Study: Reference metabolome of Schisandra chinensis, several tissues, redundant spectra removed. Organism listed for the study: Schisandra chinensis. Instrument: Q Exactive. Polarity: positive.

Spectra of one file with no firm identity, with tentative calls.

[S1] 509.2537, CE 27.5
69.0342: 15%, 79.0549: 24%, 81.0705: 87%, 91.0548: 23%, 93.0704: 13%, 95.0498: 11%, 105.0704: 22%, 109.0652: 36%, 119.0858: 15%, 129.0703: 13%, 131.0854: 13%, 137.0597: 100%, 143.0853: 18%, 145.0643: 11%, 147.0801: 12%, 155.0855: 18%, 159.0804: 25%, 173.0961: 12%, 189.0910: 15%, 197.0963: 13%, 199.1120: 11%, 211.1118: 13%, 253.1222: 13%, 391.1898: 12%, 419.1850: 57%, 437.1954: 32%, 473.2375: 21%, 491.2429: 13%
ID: Ion formula probably C30H37O7+. (p = 0.86).
Peak formulas, by exact mass: 69.0342 C4H5O+ | 79.0549 C6H7+ | 81.0705 C6H9+ | 91.0548 C7H7+ | 93.0704 C7H9+ | 95.0498 C6H7O+ | 105.0704 C8H9+ | 109.0652 C7H9O+ | 119.0858 C9H11+ | 129.0703 C10H9+ | 131.0854 C10H11+ | 137.0597 C8H9O2+ | 143.0853 C11H11+ | 145.0643 C10H9O+ | 147.0801 C10H11O+ | 155.0855 C12H11+ | 159.0804 C11H11O+ | 173.0961 C12H13O+ | 189.0910 C12H13O2+ | 197.0963 C14H13O+ | 199.1120 C14H15O+ | 211.1118 C15H15O+ | 253.1222 C17H17O2+ | 419.1850 C26H27O5+ | 437.1954 C26H29O6+ | 491.2429 C30H35O6+

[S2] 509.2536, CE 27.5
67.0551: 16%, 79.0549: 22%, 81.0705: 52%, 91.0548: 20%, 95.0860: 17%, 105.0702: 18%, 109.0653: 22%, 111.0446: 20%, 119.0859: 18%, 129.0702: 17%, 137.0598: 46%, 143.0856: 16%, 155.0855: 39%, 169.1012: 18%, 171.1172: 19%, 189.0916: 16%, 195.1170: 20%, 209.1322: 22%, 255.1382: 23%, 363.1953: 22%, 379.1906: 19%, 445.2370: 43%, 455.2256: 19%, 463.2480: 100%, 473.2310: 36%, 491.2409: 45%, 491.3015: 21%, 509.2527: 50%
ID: Likely formula C30H36O7 ([M+H]+, ion C30H37O7+). (p = 0.84).
Peak formulas, by exact mass: 67.0551 C5H7+ | 79.0549 C6H7+ | 81.0705 C6H9+ | 91.0548 C7H7+ | 95.0860 C7H11+ | 105.0702 C8H9+ | 109.0653 C7H9O+ | 111.0446 C6H7O2+ | 119.0859 C9H11+ | 129.0702 C10H9+ | 137.0598 C8H9O2+ | 143.0856 C11H11+ | 155.0855 C12H11+ | 169.1012 C13H13+ | 171.1172 C13H15+ | 189.0916 C12H13O2+ | 195.1170 C15H15+ | 209.1322 C16H17+ | 255.1382 C17H19O2+ | 363.1953 C24H27O3+ | 379.1906 C24H27O4+ | 445.2370 C29H33O4+ | 463.2480 C29H35O5+ | 509.2527 precursor

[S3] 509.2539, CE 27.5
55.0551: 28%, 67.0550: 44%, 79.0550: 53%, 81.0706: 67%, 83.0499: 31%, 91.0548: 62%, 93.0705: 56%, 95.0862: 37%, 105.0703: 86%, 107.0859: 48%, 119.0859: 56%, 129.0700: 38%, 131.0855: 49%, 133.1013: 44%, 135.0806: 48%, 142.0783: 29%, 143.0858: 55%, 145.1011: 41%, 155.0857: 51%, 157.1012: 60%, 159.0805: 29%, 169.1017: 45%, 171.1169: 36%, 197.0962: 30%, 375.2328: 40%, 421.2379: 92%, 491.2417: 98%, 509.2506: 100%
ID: Small ions: 171.1169 C13H15+, 169.1017 C13H13+, 157.1012 C12H13+, 155.0857 C12H11+, 145.1011 C11H13+, 143.0858 C11H11+, 135.0806 C9H11O+, 133.1013 C10H13+, 131.0855 C10H11+, 129.0700 C10H9+, 119.0859 C9H11+, 107.0859 C8H11+, 105.0703 C8H9+, 95.0862 C7H11+, 93.0705 C7H9+, 91.0548 C7H7+. No formula scored well. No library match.

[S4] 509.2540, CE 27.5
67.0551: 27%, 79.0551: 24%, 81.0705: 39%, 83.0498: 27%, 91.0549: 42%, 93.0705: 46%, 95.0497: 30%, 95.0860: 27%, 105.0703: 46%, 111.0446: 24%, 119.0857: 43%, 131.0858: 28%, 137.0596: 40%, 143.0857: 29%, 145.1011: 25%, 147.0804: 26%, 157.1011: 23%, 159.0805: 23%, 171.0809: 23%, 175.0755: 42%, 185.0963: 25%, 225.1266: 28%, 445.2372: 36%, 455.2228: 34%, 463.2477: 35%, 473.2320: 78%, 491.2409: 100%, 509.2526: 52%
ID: Composition C30H37O7+; not identified further. (p = 1.00).
Peak formulas, by exact mass: 67.0551 C5H7+ | 79.0551 C6H7+ | 81.0705 C6H9+ | 83.0498 C5H7O+ | 91.0549 C7H7+ | 93.0705 C7H9+ | 95.0497 C6H7O+ | 95.0860 C7H11+ | 105.0703 C8H9+ | 111.0446 C6H7O2+ | 119.0857 C9H11+ | 131.0858 C10H11+ | 137.0596 C8H9O2+ | 143.0857 C11H11+ | 145.1011 C11H13+ | 147.0804 C10H11O+ | 157.1011 C12H13+ | 159.0805 C11H11O+ | 171.0809 C12H11O+ | 175.0755 C11H11O2+ | 185.0963 C13H13O+ | 445.2372 C29H33O4+ | 455.2228 C30H31O4+ | 463.2477 C29H35O5+ | 473.2320 C30H33O5+ | 509.2526 precursor

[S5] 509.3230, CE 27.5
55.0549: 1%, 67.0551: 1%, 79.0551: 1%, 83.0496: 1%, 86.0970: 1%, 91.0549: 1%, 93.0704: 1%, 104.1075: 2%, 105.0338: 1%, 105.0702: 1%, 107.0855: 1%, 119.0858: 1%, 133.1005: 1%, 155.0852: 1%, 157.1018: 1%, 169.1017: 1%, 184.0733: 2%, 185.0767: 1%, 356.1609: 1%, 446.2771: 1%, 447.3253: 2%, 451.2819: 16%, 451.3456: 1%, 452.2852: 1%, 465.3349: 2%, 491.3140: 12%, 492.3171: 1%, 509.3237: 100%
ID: Ion formula probably C30H46NaO5+. (p = 0.63).
Peak formulas, by exact mass: 91.0549 C7H7+ | 93.0704 C7H9+ | 119.0858 C9H11+ | 184.0733 C9H12O4+• | 447.3253 C29H44NaO2+ | 451.2819 C27H40NaO4+ | 465.3349 C29H46NaO3+ | 491.3140 C30H44NaO4+ | 509.3237 precursor

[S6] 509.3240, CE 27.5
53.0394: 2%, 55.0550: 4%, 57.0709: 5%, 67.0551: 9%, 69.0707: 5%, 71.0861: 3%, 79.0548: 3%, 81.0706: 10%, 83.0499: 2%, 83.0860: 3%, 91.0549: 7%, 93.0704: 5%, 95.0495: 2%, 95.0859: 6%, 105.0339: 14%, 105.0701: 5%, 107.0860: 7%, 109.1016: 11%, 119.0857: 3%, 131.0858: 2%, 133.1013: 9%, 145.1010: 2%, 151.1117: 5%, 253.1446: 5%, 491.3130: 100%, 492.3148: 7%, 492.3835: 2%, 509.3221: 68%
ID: Likely formula C30H46O5 ([M+Na]+, ion C30H46NaO5+). (p = 0.89).
Peak formulas, by exact mass: 57.0709 C4H9+ | 67.0551 C5H7+ | 69.0707 C5H9+ | 81.0706 C6H9+ | 91.0549 C7H7+ | 93.0704 C7H9+ | 95.0859 C7H11+ | 105.0339 C7H5O+ | 105.0701 C8H9+ | 107.0860 C8H11+ | 109.1016 C8H13+ | 133.1013 C10H13+ | 151.1117 C10H15O+ | 253.1446 C14H21O4+ | 491.3130 C30H44NaO4+ | 509.3221 precursor
Candidates for C30H46O5 [M+Na]+, with the chance of each: Poricoic acid G, C=C(C)C1CCC2=C(CCC3(C)C(C(CCC=C(C)C)C(=O)O)C(O)CC23C)C1(C)CCC(=O)O 0.08 | CC(C)=CCCC(C(=O)O)C1C(O)CC2(C)C3=C(CCC12C)C1(C)CCC(=O)C(C)(C)C1C(O)C3 0.07 | Fomitellic acid b, CC(C)=CCCC(C)C1CCC2(C)C3=C(CCC12C)C1(C)C(O)CC(O)C(C)(C(=O)O)C1CC3=O 0.06 | not listed 0.79

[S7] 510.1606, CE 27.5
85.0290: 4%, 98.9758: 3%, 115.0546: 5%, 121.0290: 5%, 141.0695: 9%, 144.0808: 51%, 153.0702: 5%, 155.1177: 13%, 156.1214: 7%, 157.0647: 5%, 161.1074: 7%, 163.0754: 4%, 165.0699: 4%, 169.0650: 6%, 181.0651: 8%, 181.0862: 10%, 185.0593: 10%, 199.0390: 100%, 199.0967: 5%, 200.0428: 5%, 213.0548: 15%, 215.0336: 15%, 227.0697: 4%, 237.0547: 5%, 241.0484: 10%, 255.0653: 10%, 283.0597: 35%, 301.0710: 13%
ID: Ion formula probably C23H28NO12+. (p = 0.78).
Peak formulas, by exact mass: 85.0290 C4H5O2+ | 115.0546 C9H7+ | 121.0290 C7H5O2+ | 141.0695 C11H9+ | 153.0702 C12H9+ | 157.0647 C11H9O+ | 163.0754 C10H11O2+ | 165.0699 C13H9+ | 169.0650 C12H9O+ | 181.0651 C13H9O+ | 181.0862 C10H13O3+ | 185.0593 C12H9O2+ | 199.0390 C12H7O3+ | 199.0967 C10H15O4+ | 213.0548 C13H9O3+ | 215.0336 C12H7O4+ | 227.0697 C14H11O3+ | 237.0547 C15H9O3+ | 255.0653 C15H11O4+ | 283.0597 C16H11O5+ | 301.0710 C16H13O6+

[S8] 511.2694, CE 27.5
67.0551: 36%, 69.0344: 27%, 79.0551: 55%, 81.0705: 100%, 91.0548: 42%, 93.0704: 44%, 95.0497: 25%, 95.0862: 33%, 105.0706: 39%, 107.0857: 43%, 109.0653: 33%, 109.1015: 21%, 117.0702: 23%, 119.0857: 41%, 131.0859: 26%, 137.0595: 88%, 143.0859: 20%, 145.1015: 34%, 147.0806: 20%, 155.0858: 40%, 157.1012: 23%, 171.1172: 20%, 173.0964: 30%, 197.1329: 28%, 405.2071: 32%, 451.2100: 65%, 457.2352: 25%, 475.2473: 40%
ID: Ion formula probably C30H39O7+. (p = 0.87).
Peak formulas, by exact mass: 67.0551 C5H7+ | 69.0344 C4H5O+ | 79.0551 C6H7+ | 81.0705 C6H9+ | 91.0548 C7H7+ | 93.0704 C7H9+ | 95.0497 C6H7O+ | 95.0862 C7H11+ | 105.0706 C8H9+ | 107.0857 C8H11+ | 109.0653 C7H9O+ | 109.1015 C8H13+ | 117.0702 C9H9+ | 119.0857 C9H11+ | 131.0859 C10H11+ | 137.0595 C8H9O2+ | 143.0859 C11H11+ | 145.1015 C11H13+ | 147.0806 C10H11O+ | 155.0858 C12H11+ | 157.1012 C12H13+ | 171.1172 C13H15+ | 173.0964 C12H13O+ | 197.1329 C15H17+ | 405.2071 C26H29O4+ | 475.2473 C30H35O5+

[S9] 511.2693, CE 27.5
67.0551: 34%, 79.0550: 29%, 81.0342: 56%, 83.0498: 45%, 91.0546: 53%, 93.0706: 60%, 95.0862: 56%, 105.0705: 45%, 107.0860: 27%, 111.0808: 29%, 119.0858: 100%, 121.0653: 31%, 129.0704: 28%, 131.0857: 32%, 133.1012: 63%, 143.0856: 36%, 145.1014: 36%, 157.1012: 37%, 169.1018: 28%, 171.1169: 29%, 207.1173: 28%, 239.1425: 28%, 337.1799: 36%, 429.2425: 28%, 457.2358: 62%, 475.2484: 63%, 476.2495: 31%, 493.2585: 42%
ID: Likely formula C30H38O7 ([M+H]+, ion C30H39O7+). (p = 0.83).
Peak formulas, by exact mass: 67.0551 C5H7+ | 79.0550 C6H7+ | 81.0342 C5H5O+ | 83.0498 C5H7O+ | 91.0546 C7H7+ | 93.0706 C7H9+ | 95.0862 C7H11+ | 105.0705 C8H9+ | 107.0860 C8H11+ | 111.0808 C7H11O+ | 119.0858 C9H11+ | 121.0653 C8H9O+ | 129.0704 C10H9+ | 131.0857 C10H11+ | 133.1012 C10H13+ | 143.0856 C11H11+ | 145.1014 C11H13+ | 157.1012 C12H13+ | 169.1018 C13H13+ | 171.1169 C13H15+ | 207.1173 C16H15+ | 239.1425 C17H19O+ | 337.1799 C22H25O3+ | 429.2425 C29H33O3+ | 475.2484 C30H35O5+ | 493.2585 C30H37O6+

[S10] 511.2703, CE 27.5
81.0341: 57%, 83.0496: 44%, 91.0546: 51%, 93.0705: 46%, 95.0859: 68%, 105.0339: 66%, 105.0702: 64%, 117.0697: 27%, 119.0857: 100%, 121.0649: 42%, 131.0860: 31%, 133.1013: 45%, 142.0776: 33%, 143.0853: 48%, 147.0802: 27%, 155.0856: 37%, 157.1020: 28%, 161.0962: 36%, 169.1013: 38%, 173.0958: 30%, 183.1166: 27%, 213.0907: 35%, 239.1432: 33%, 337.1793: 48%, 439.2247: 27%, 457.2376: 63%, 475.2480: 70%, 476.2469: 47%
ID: Likely formula C30H38O7 ([M+H]+, ion C30H39O7+). (p = 0.83).
Peak formulas, by exact mass: 81.0341 C5H5O+ | 83.0496 C5H7O+ | 91.0546 C7H7+ | 93.0705 C7H9+ | 95.0859 C7H11+ | 105.0339 C7H5O+ | 105.0702 C8H9+ | 117.0697 C9H9+ | 119.0857 C9H11+ | 121.0649 C8H9O+ | 131.0860 C10H11+ | 133.1013 C10H13+ | 142.0776 C11H10+• | 143.0853 C11H11+ | 147.0802 C10H11O+ | 155.0856 C12H11+ | 157.1020 C12H13+ | 161.0962 C11H13O+ | 169.1013 C13H13+ | 173.0958 C12H13O+ | 183.1166 C14H15+ | 213.0907 C14H13O2+ | 239.1432 C17H19O+ | 457.2376 C30H33O4+ | 475.2480 C30H35O5+

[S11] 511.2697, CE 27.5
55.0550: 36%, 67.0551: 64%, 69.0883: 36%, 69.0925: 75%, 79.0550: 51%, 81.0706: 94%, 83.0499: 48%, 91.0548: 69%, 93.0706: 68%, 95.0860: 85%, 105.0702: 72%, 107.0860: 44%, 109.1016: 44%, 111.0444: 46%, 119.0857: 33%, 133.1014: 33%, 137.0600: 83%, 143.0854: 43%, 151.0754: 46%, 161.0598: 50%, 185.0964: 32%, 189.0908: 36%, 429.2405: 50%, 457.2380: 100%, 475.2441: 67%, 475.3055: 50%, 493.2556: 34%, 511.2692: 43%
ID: Ion formula probably C30H39O7+. (p = 0.81).
Peak formulas, by exact mass: 55.0550 C4H7+ | 67.0551 C5H7+ | 79.0550 C6H7+ | 81.0706 C6H9+ | 83.0499 C5H7O+ | 91.0548 C7H7+ | 93.0706 C7H9+ | 95.0860 C7H11+ | 105.0702 C8H9+ | 107.0860 C8H11+ | 109.1016 C8H13+ | 111.0444 C6H7O2+ | 119.0857 C9H11+ | 133.1014 C10H13+ | 137.0600 C8H9O2+ | 143.0854 C11H11+ | 151.0754 C9H11O2+ | 161.0598 C10H9O2+ | 185.0964 C13H13O+ | 189.0908 C12H13O2+ | 457.2380 C30H33O4+ | 511.2692 precursor

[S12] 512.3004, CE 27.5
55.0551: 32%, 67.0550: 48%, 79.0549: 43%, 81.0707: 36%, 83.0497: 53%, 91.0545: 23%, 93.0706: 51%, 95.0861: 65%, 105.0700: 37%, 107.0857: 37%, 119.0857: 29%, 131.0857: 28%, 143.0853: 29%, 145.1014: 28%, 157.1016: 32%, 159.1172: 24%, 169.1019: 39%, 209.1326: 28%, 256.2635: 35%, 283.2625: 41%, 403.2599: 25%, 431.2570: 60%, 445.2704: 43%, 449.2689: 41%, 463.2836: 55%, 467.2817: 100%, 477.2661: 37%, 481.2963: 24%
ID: Ion formula probably C30H42NO6+. (p = 0.60).
Peak formulas, by exact mass: 55.0551 C4H7+ | 67.0550 C5H7+ | 79.0549 C6H7+ | 81.0707 C6H9+ | 83.0497 C5H7O+ | 91.0545 C7H7+ | 93.0706 C7H9+ | 95.0861 C7H11+ | 105.0700 C8H9+ | 107.0857 C8H11+ | 119.0857 C9H11+ | 131.0857 C10H11+ | 143.0853 C11H11+ | 145.1014 C11H13+ | 157.1016 C12H13+ | 159.1172 C12H15+ | 169.1019 C13H13+ | 209.1326 C16H17+ | 256.2635 C16H34NO+ | 449.2689 C29H37O4+

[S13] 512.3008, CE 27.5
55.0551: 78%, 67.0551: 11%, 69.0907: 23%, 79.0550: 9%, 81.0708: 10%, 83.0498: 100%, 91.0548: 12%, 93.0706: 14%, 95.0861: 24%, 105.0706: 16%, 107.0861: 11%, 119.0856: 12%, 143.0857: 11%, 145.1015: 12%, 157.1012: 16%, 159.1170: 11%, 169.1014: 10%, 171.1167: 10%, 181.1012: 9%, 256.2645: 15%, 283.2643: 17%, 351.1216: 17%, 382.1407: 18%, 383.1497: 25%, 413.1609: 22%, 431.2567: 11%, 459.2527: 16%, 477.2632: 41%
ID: Ion formula probably C30H42NO6+. (p = 0.84).
Peak formulas, by exact mass: 55.0551 C4H7+ | 67.0551 C5H7+ | 79.0550 C6H7+ | 81.0708 C6H9+ | 83.0498 C5H7O+ | 91.0548 C7H7+ | 93.0706 C7H9+ | 95.0861 C7H11+ | 105.0706 C8H9+ | 107.0861 C8H11+ | 119.0856 C9H11+ | 143.0857 C11H11+ | 145.1015 C11H13+ | 157.1012 C12H13+ | 159.1170 C12H15+ | 169.1014 C13H13+ | 171.1167 C13H15+ | 181.1012 C14H13+ | 256.2645 C16H34NO+ | 283.2643 C18H35O2+ | 382.1407 C22H22O6+• | 383.1497 C22H23O6+ | 459.2527 C30H35O4+ | 477.2632 C30H37O5+

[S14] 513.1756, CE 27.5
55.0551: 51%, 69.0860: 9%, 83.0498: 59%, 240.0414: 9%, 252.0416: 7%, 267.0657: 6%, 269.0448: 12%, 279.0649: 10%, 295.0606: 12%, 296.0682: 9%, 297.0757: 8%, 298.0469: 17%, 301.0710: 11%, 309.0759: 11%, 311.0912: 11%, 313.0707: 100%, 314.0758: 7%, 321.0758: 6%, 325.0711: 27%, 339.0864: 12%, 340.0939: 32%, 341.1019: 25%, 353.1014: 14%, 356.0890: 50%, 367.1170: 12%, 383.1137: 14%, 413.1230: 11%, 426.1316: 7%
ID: Likely formula C27H28O10 ([M+H]+, ion C27H29O10+). (p = 0.84).
Peak formulas, by exact mass: 55.0551 C4H7+ | 83.0498 C5H7O+ | 267.0657 C16H11O4+ | 269.0448 C15H9O5+ | 279.0649 C17H11O4+ | 295.0606 C17H11O5+ | 297.0757 C17H13O5+ | 298.0469 C16H10O6+• | 301.0710 C16H13O6+ | 309.0759 C18H13O5+ | 311.0912 C18H15O5+ | 313.0707 C17H13O6+ | 321.0758 C19H13O5+ | 325.0711 C18H13O6+ | 339.0864 C19H15O6+ | 340.0939 C19H16O6+• | 341.1019 C19H17O6+ | 356.0890 C19H16O7+• | 383.1137 C21H19O7+ | 413.1230 C22H21O8+

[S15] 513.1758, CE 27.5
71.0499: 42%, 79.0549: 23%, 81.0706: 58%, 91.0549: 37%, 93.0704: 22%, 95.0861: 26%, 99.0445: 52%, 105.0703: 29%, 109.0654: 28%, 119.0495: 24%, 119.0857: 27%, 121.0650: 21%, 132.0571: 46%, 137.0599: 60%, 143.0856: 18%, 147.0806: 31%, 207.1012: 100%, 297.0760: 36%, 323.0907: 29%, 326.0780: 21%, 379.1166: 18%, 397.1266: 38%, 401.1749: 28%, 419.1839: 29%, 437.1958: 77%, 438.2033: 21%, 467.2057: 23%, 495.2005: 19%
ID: Small ions: 143.0856 C11H11+, 137.0599 C8H9O2+, 121.0650 C8H9O+, 119.0857 C9H11+, 109.0654 C7H9O+, 105.0703 C8H9+, 99.0445 C5H7O2+, 95.0861 C7H11+, 93.0704 C7H9+, 91.0549 C7H7+. No formula scored well. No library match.

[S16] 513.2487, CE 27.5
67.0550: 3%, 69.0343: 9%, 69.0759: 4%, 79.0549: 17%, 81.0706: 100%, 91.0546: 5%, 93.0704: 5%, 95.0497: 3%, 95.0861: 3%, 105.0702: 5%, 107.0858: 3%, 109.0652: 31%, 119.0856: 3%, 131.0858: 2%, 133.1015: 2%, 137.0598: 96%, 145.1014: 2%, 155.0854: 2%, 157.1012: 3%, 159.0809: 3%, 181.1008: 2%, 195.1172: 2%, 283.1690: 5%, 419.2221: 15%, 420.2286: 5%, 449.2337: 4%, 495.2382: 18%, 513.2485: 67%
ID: Likely formula C29H36O8 ([M+H]+, ion C29H37O8+). (p = 0.72).
Peak formulas, by exact mass: 69.0343 C4H5O+ | 79.0549 C6H7+ | 81.0706 C6H9+ | 91.0546 C7H7+ | 93.0704 C7H9+ | 105.0702 C8H9+ | 109.0652 C7H9O+ | 137.0598 C8H9O2+ | 283.1690 C19H23O2+ | 419.2221 C27H31O4+ | 495.2382 C29H35O7+ | 513.2485 precursor
Candidates for C29H36O8 [M+H]+, with the chance of each: Roridin H, CC1=CC2OC3CC4OC(=O)C=CC=CC5OC(CC(C)=CC(=O)OCC2(CC1)C4(C)C31CO1)OC5C 0.06 | CC1=CC2OC3CC4OC(=O)C=CC=CC5CCOC(CC(C)=CC(=O)OCC2(CC1)C4(C)C31CO1)O5 0.04 | not listed 0.90

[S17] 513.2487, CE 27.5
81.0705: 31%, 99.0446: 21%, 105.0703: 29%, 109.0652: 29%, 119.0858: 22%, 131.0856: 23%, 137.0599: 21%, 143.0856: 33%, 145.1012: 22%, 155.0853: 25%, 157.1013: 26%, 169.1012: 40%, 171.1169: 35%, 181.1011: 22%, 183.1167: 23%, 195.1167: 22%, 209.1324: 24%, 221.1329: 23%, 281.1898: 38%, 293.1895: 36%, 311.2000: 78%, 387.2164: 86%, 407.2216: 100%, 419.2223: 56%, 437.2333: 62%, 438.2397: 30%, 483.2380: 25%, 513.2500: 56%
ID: Ion formula probably C29H37O8+. (p = 0.82).
Peak formulas, by exact mass: 81.0705 C6H9+ | 99.0446 C5H7O2+ | 105.0703 C8H9+ | 109.0652 C7H9O+ | 119.0858 C9H11+ | 131.0856 C10H11+ | 137.0599 C8H9O2+ | 143.0856 C11H11+ | 145.1012 C11H13+ | 155.0853 C12H11+ | 157.1013 C12H13+ | 169.1012 C13H13+ | 171.1169 C13H15+ | 181.1011 C14H13+ | 183.1167 C14H15+ | 195.1167 C15H15+ | 209.1324 C16H17+ | 221.1329 C17H17+ | 281.1898 C20H25O+ | 293.1895 C21H25O+ | 387.2164 C23H31O5+ | 407.2216 C26H31O4+ | 419.2223 C27H31O4+ | 437.2333 C27H33O5+ | 438.2397 C27H34O5+• | 483.2380 C28H35O7+ | 513.2500 precursor

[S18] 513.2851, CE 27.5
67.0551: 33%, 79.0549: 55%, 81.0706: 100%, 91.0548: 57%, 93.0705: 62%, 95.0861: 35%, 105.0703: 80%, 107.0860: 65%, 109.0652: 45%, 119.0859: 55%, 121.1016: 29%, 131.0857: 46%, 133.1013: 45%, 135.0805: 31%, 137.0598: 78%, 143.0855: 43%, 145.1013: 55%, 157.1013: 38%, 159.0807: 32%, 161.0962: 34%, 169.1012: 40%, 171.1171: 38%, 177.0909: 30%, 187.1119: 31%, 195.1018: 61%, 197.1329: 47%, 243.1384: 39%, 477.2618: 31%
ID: Ion formula probably C30H41O7+. (p = 0.86).
Peak formulas, by exact mass: 67.0551 C5H7+ | 79.0549 C6H7+ | 81.0706 C6H9+ | 91.0548 C7H7+ | 93.0705 C7H9+ | 95.0861 C7H11+ | 105.0703 C8H9+ | 107.0860 C8H11+ | 109.0652 C7H9O+ | 119.0859 C9H11+ | 121.1016 C9H13+ | 131.0857 C10H11+ | 133.1013 C10H13+ | 135.0805 C9H11O+ | 137.0598 C8H9O2+ | 143.0855 C11H11+ | 145.1013 C11H13+ | 157.1013 C12H13+ | 159.0807 C11H11O+ | 161.0962 C11H13O+ | 169.1012 C13H13+ | 171.1171 C13H15+ | 177.0909 C11H13O2+ | 187.1119 C13H15O+ | 195.1018 C11H15O3+ | 197.1329 C15H17+ | 243.1384 C16H19O2+

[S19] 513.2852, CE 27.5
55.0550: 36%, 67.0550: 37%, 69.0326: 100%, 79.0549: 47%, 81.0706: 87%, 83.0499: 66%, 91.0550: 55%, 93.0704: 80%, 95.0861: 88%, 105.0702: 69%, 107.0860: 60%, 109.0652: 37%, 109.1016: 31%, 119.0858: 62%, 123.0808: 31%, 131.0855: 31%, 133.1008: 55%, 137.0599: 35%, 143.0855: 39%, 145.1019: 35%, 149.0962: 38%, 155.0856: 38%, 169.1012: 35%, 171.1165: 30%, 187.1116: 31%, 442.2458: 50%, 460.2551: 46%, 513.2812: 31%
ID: Composition C30H41O7+; not identified further. (p = 0.99).
Peak formulas, by exact mass: 55.0550 C4H7+ | 67.0550 C5H7+ | 79.0549 C6H7+ | 81.0706 C6H9+ | 83.0499 C5H7O+ | 91.0550 C7H7+ | 93.0704 C7H9+ | 95.0861 C7H11+ | 105.0702 C8H9+ | 107.0860 C8H11+ | 109.0652 C7H9O+ | 109.1016 C8H13+ | 119.0858 C9H11+ | 123.0808 C8H11O+ | 131.0855 C10H11+ | 133.1008 C10H13+ | 137.0599 C8H9O2+ | 143.0855 C11H11+ | 145.1019 C11H13+ | 149.0962 C10H13O+ | 155.0856 C12H11+ | 169.1012 C13H13+ | 171.1165 C13H15+ | 187.1116 C13H15O+ | 513.2812 precursor
